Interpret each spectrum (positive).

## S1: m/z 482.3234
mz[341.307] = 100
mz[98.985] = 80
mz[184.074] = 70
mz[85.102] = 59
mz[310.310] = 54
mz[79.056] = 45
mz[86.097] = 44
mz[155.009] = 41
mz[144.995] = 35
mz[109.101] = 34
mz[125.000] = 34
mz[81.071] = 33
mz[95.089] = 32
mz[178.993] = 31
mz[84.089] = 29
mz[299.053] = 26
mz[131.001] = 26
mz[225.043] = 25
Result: Neutral losses: C2H8NO4P to 341.307. Low-mass fragments fit 86.097 C5H12N+, 85.102 C6H13+, 81.071 C6H9+, 79.056 C6H7+. No formula scored well. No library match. Retention 4.1 min.

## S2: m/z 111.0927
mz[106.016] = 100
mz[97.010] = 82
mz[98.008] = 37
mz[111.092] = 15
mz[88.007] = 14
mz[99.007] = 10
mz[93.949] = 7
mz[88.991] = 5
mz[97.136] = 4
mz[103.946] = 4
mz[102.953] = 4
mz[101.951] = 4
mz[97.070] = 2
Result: Tentative composition C6H11N2+. Much of the strong signal is not assigned to this ion. Retention 6.0 min.

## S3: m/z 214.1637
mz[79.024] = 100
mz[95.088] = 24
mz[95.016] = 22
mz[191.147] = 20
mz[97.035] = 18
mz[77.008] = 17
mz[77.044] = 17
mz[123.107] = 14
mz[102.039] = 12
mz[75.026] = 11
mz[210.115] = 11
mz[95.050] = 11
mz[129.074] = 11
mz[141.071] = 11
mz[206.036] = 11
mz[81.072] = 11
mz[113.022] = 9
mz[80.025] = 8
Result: Low-mass fragments fit 81.072 C6H9+. No formula scored well. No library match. Retention 3.1 min.

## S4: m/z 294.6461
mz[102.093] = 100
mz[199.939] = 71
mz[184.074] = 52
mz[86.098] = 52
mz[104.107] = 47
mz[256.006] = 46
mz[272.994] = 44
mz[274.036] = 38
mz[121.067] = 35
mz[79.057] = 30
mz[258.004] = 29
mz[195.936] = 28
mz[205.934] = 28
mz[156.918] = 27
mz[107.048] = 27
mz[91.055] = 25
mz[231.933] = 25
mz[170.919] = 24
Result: Low-mass fragments fit 86.098 C5H12N+. No formula scored well. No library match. Retention 3.4 min.

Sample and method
Source: Mus musculus
MS platform: maXis
Material: heart tissue
Health: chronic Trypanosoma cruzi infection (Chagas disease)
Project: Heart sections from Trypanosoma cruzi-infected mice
